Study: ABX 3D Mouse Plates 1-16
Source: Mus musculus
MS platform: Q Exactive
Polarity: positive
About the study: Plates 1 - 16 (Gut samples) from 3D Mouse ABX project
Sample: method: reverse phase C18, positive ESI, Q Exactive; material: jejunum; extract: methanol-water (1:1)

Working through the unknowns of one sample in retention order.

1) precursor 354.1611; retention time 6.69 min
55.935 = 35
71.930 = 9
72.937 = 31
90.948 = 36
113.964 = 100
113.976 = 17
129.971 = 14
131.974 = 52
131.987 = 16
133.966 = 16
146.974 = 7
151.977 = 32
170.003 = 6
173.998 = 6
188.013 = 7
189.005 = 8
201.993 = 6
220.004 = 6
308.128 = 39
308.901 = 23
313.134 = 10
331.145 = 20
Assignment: Probably not a sample metabolite as such: iron adduct ion, FeC16H30N2O3+.

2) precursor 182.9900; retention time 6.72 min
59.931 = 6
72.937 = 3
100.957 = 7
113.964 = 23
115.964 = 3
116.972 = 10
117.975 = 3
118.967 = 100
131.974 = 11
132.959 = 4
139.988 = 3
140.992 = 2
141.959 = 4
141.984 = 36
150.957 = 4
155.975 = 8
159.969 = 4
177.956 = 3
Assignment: Likely inorganic or metal-containing ion.

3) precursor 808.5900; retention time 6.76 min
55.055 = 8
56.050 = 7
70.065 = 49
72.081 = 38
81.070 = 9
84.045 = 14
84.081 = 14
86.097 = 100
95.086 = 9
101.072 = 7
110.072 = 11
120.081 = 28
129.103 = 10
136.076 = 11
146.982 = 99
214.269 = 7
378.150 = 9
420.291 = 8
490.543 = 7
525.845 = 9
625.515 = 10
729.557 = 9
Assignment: By mass alone: 129.103 C6H13N2O+, 120.081 C8H10N+, 101.072 C4H9N2O+, 95.086 C7H11+, 86.097 C5H12N+, 84.081 C5H10N+, 84.045 C4H6NO+, 81.070 C6H9+, 72.081 C4H10N+, 70.065 C4H8N+, 56.050 C3H6N+, 55.055 C4H7+.

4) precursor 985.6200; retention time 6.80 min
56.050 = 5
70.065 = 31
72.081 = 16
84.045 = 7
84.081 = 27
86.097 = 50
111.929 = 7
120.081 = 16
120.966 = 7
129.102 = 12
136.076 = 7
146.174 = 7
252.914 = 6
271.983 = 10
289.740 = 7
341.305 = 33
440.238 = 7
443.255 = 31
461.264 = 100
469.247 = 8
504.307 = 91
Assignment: Likely the lipid LPE 18:0 (C23H48NO7P, [2M+Na]+). This ion alone may not settle the call.
Peak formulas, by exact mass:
- 56.050 = C3H6N+
- 70.065 = C4H8N+
- 72.081 = C4H10N+
- 84.045 = C4H6NO+
- 84.081 = C5H10N+
- 86.097 = C5H12N+
- 120.081 = C8H10N+
- 129.102 = C6H13N2O+
- 136.076 = C8H10NO+
- 252.914 = CH3O11P2+

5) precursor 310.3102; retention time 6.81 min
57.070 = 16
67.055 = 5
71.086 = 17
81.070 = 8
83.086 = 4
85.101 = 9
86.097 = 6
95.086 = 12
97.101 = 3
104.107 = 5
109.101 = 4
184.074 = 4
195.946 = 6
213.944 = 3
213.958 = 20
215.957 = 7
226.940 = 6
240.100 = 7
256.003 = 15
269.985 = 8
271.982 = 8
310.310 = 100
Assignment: Best ion formula, uncertain: C20H40NO+. This scan alone may not settle the call.
Peak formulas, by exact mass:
- 57.070 = C4H9+
- 67.055 = C5H7+
- 71.086 = C5H11+
- 81.070 = C6H9+
- 83.086 = C6H11+
- 85.101 = C6H13+
- 86.097 = C5H12N+
- 95.086 = C7H11+
- 97.101 = C7H13+
- 104.107 = C5H14NO+
- 109.101 = C8H13+
- 310.310 = C20H40NO+ (precursor)

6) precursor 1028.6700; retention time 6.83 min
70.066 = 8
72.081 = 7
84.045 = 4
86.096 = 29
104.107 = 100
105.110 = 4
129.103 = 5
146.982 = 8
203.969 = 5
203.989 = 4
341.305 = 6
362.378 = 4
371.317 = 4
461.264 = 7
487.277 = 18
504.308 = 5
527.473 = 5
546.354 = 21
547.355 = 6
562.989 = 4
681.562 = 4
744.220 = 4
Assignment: By mass alone: 104.107 C5H14NO+, 86.096 C5H12N+, 72.081 C4H10N+, 70.066 C4H8N+.

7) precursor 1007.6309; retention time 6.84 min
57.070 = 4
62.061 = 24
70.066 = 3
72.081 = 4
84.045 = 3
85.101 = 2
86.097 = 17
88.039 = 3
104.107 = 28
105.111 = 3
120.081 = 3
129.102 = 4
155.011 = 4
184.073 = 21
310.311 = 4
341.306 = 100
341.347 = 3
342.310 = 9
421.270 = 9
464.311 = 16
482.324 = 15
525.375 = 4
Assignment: By mass alone: 104.107 C5H14NO+, 86.097 C5H12N+, 62.061 C2H8NO+.

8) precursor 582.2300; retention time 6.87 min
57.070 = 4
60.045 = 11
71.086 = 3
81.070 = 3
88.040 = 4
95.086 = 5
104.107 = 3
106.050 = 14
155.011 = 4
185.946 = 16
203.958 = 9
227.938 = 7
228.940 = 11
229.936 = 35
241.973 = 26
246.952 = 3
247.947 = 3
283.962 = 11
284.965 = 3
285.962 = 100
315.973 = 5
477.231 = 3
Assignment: By mass alone: 106.050 C3H8NO3+, 95.086 C7H11+, 60.045 C2H6NO+.

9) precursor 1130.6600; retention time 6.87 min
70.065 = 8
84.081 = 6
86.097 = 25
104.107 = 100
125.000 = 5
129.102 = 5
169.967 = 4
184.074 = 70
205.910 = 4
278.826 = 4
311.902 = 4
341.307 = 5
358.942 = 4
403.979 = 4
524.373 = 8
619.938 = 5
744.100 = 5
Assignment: By mass alone: 104.107 C5H14NO+, 86.097 C5H12N+, 84.081 C5H10N+, 70.065 C4H8N+.

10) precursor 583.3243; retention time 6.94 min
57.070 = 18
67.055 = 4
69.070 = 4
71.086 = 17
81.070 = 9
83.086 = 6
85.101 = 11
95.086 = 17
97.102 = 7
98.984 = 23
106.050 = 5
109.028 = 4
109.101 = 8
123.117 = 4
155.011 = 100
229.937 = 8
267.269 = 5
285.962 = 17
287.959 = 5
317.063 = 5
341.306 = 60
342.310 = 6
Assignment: Likely the lipid LPI 18:0 (C27H53O12P, [M+H-H2O]+).
Peak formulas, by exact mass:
- 57.070 = C4H9+
- 67.055 = C5H7+
- 69.070 = C5H9+
- 71.086 = C5H11+
- 81.070 = C6H9+
- 83.086 = C6H11+
- 85.101 = C6H13+
- 95.086 = C7H11+
- 97.102 = C7H13+
- 98.984 = H4O4P+
- 109.101 = C8H13+
- 155.011 = C3H8O5P+
- 267.269 = C18H35O+
- 317.063 = C9H18O10P+
- 341.306 = C21H41O3+

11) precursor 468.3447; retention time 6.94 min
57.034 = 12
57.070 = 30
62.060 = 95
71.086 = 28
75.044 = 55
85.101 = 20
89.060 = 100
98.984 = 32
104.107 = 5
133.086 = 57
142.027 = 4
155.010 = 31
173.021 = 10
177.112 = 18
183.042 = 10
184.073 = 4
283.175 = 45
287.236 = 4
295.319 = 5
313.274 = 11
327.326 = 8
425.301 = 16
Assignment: A weak lead: LPE O-18:0, C23H50NO6P, [M+H]+.
Peak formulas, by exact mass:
- 57.034 = C3H5O+
- 57.070 = C4H9+
- 62.060 = C2H8NO+
- 71.086 = C5H11+
- 75.044 = C3H7O2+
- 85.101 = C6H13+
- 98.984 = H4O4P+
- 104.107 = C5H14NO+
- 142.027 = C2H9NO4P+
- 155.010 = C3H8O5P+
- 173.021 = C3H10O6P+
- 183.042 = C5H12O5P+
- 184.073 = C5H15NO4P+
- 287.236 = C20H31O+
- 313.274 = C19H37O3+
- 327.326 = C21H43O2+
- 425.301 = C21H46O6P+ (C2H5N lost)

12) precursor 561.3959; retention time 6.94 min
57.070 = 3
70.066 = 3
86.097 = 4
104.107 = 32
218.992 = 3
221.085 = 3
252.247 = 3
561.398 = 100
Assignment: By mass alone: 104.107 C5H14NO+, 86.097 C5H12N+, 70.066 C4H8N+, 57.070 C4H9+.

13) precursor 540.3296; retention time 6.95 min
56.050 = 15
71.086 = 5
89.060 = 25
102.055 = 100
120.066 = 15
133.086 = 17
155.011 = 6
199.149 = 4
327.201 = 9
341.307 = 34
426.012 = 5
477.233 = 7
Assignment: C25H51NO9P+; most likely C25H50NO9P as [M+H]+. No structure assigned. Class: Glycerophospholipids.
Possible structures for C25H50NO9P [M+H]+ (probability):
- CCCCCCCCCCCCCCCCCC(=O)OCC(O)COP(=O)(O)OC(C)C(N)C(=O)O: 0.28
- CCCCCCCCCCCCCCCCCC(=O)OCC(O)COP(=O)(O)OCC(NC)C(=O)O: 0.09
- CCCCCCCCCCCCCCCCCC(=O)OCC(O)COP(=O)(O)OCC(N)C(=O)OC: 0.03
- something else: 0.60
Peak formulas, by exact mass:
- 56.050 = C3H6N+
- 71.086 = C5H11+
- 89.060 = C4H9O2+
- 102.055 = C4H8NO2+
- 120.066 = C4H10NO3+
- 133.086 = C6H13O3+
- 155.011 = C3H8O5P+
- 199.149 = C15H19+
- 341.307 = C21H41O3+

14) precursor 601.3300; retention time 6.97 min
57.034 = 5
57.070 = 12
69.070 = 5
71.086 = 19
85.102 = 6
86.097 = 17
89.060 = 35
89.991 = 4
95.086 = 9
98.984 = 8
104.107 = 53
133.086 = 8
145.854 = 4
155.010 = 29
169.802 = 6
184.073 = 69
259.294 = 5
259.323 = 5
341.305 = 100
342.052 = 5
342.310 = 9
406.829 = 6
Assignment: By mass alone: 133.086 C6H13O3+, 104.107 C5H14NO+, 95.086 C7H11+, 89.060 C4H9O2+, 86.097 C5H12N+, 85.102 C6H13+, 71.086 C5H11+, 57.070 C4H9+.

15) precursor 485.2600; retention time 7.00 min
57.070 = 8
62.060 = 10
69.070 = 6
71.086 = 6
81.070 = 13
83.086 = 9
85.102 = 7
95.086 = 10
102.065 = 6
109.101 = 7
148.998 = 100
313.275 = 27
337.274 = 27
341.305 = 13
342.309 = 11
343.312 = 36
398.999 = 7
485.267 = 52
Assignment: By mass alone: 109.101 C8H13+, 95.086 C7H11+, 85.102 C6H13+, 83.086 C6H11+, 81.070 C6H9+, 71.086 C5H11+, 69.070 C5H9+, 62.060 C2H8NO+, 57.070 C4H9+.

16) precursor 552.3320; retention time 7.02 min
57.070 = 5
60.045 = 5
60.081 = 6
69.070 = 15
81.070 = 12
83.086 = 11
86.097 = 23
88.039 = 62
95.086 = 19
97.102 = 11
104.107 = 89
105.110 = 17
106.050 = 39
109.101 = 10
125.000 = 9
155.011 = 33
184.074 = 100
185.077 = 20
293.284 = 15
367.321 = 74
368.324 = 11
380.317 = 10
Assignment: A weak lead: LPS 20:1, C26H50NO9P, [M+H]+.
Peak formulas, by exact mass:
- 57.070 = C4H9+
- 60.045 = C2H6NO+
- 60.081 = C3H10N+
- 69.070 = C5H9+
- 81.070 = C6H9+
- 83.086 = C6H11+
- 86.097 = C5H12N+
- 88.039 = C3H6NO2+
- 95.086 = C7H11+
- 97.102 = C7H13+
- 104.107 = C5H14NO+
- 106.050 = C3H8NO3+
- 109.101 = C8H13+
- 125.000 = C2H6O4P+
- 155.011 = C3H8O5P+
- 184.074 = C5H15NO4P+
- 293.284 = C20H37O+
- 367.321 = C23H43O3+
- 380.317 = C23H42NO3+

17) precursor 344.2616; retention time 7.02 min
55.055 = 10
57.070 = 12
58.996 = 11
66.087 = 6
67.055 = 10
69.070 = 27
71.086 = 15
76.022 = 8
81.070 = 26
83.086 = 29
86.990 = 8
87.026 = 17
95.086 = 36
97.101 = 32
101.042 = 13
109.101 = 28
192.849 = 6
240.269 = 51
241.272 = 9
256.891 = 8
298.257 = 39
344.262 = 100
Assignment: C19H38NO2S+; most likely C19H37NO2S as [M+H]+. No structure assigned. Class: Carboxylic acids and derivatives.
Possible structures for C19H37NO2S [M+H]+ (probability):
- CCCCCCCCCCCCCCCC1NC(C(=O)O)CS1 (in silico): 0.21
- something else: 0.79
Peak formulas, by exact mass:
- 55.055 = C4H7+
- 57.070 = C4H9+
- 58.996 = C2H3S+
- 67.055 = C5H7+
- 69.070 = C5H9+
- 71.086 = C5H11+
- 76.022 = C2H6NS+
- 81.070 = C6H9+
- 83.086 = C6H11+
- 86.990 = C3H3OS+
- 87.026 = C4H7S+
- 95.086 = C7H11+
- 97.101 = C7H13+
- 101.042 = C5H9S+
- 109.101 = C8H13+
- 240.269 = C16H34N+
- 298.257 = C18H36NS+ (CH2O2 lost)
- 344.262 = C19H38NO2S+ (precursor)

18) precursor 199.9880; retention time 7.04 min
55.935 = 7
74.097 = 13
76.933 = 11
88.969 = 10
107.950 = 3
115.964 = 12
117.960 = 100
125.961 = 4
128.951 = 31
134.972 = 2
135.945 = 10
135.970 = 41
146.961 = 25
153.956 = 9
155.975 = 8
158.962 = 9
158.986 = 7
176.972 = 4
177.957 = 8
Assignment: Likely inorganic or metal-containing ion.

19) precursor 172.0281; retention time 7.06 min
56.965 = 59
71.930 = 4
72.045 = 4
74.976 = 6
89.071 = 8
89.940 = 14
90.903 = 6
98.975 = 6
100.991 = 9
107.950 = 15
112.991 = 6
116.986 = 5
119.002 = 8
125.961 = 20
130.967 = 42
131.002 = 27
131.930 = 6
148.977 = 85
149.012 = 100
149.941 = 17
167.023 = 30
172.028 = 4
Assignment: Probably not a sample metabolite as such: calcium adduct ion, CaC6H9N2Na+.

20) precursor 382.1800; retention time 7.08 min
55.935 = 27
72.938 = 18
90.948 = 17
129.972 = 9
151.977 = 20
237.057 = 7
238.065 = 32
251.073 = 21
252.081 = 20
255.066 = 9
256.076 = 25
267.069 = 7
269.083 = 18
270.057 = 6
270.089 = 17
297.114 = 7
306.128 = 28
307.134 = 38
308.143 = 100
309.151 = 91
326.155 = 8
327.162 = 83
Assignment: Probably not a sample metabolite as such: iron adduct ion, FeC16H37NO3Cl+.

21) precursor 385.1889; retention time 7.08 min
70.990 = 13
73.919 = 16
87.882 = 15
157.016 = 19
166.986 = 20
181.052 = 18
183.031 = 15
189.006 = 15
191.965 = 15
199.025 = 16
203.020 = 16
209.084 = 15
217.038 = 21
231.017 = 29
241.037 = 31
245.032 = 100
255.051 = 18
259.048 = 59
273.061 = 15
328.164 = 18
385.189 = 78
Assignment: Likely metal adduct ion.

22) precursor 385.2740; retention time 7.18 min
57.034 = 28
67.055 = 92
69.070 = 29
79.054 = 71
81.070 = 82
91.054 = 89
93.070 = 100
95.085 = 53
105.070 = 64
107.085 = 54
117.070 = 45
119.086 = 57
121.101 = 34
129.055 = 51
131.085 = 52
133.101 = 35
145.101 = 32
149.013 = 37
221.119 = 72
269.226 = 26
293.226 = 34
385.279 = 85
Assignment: Candidate ion formulas, none certain: C25H37O3+ 0.87. Assuming C25H37O3+: main product ions: 293.226 C22H29+, 269.226 C20H29+, 145.101 C11H13+, 133.101 C10H13+, 131.085 C10H11+, 129.055 C6H9O3+, 121.101 C9H13+, 119.086 C9H11+, 117.070 C9H9+, 107.085 C8H11+, 105.070 C8H9+, 95.085 C7H11+, 93.070 C7H9+, 91.054 C7H7+, 81.070 C6H9+, 79.054 C6H7+, 69.070 C5H9+, 67.055 C5H7+, 57.034 C3H5O+.
